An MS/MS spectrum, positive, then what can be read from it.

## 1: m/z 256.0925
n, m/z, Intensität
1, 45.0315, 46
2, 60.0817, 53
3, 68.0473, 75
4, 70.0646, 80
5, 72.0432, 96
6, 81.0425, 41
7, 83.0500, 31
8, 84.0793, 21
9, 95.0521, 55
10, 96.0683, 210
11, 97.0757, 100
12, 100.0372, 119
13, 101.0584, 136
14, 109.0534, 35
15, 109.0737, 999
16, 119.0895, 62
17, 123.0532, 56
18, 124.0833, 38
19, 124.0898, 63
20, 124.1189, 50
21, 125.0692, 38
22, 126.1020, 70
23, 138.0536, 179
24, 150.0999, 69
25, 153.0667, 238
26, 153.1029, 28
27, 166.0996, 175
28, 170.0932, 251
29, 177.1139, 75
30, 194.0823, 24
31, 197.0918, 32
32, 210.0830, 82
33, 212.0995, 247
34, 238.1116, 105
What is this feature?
Mass differences fit C3H2O3 to 170.0932. Fragments with one fitting formula: 72.0432 C3H6NO+, 70.0646 C4H8N+, 60.0817 C3H10N+. No formula scored well. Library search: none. RT = 6.1 min

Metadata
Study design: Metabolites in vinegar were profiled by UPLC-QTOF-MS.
Preparation in this study: UPLC-QTOF-MS of vinegar, positive mode.
Run details: method: positive mode UPLC-QTOF; run type: pooled QC
Title: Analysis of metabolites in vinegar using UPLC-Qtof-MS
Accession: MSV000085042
